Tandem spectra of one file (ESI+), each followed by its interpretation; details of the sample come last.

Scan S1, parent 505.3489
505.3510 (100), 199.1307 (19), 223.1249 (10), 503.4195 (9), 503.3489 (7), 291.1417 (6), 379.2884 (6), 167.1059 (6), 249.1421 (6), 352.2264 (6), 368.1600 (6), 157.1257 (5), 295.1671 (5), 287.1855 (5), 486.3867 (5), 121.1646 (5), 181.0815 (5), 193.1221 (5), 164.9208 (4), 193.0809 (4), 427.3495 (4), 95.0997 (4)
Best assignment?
Best ion formula, uncertain: C30H49O6+. A better scan would help confirm this. RT 9.4 min.

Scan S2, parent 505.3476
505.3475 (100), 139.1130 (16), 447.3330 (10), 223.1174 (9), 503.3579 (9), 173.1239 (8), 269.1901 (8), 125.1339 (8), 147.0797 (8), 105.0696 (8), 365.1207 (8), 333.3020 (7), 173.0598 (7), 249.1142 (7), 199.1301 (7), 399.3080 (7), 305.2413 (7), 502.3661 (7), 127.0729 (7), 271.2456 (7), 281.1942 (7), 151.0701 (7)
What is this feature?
Best ion formula, uncertain: C28H50NaO6+. A better scan would help confirm this. RT 9.4 min.

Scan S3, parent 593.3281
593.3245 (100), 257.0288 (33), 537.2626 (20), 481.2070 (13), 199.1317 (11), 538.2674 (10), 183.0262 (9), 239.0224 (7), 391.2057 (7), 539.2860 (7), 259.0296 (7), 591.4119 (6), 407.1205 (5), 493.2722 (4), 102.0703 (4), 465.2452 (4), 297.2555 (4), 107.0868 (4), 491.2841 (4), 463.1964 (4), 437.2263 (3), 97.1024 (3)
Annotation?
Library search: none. No confident formula. RT 9.2 min.

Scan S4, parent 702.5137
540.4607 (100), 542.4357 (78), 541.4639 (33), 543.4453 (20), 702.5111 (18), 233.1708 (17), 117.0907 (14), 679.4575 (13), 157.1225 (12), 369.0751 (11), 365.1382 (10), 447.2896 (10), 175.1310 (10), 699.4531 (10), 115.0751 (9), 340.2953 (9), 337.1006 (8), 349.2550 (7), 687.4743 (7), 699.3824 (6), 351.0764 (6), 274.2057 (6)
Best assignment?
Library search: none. No confident formula. Losses from the precursor: C6H10O5 to 540.4607. Fragments with one fitting formula: 157.1225 C9H17O2+, 117.0907 C6H13O2+, 115.0751 C6H11O2+. RT 9.2 min.

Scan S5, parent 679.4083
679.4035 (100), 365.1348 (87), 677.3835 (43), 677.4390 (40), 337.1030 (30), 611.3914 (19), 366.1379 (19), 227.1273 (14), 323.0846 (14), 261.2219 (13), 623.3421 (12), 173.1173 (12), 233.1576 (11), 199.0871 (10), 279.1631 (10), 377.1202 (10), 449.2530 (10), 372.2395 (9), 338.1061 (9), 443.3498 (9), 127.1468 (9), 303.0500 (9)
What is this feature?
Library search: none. No confident formula. Fragments with one fitting formula: 173.1173 C9H17O3+. RT 9.5 min.

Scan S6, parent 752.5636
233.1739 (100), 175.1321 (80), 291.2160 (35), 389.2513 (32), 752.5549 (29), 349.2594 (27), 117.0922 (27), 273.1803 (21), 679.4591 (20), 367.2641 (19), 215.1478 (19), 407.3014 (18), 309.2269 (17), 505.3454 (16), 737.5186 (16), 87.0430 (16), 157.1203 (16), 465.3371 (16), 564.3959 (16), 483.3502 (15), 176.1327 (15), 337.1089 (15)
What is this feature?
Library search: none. No confident formula. Fragments with one fitting formula: 87.0430 C4H7O2+. RT 9.4 min.

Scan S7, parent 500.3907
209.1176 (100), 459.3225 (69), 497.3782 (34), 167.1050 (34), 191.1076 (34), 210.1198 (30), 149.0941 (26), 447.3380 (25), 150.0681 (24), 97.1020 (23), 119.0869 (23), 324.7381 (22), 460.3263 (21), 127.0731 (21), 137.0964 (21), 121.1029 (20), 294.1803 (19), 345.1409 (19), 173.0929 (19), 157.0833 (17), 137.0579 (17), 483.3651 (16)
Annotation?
Best ion formula, uncertain: C28H54NO6+. A better scan would help confirm this. RT 9.4 min.

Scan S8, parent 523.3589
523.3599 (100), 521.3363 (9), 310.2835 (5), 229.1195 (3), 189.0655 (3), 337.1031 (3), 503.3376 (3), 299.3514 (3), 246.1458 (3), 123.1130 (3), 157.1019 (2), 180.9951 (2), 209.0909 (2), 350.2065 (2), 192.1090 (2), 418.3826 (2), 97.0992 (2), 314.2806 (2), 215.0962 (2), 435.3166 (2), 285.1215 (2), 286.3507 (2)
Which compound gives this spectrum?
The ion is C28H52NaO7+. A better scan would help confirm this. RT 9.1 min.

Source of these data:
Source: Homo sapiens
Acquired on: maXis
Study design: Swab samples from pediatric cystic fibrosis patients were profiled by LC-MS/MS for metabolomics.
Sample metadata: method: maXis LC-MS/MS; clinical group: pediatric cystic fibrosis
Data set: Pediatric CF samples
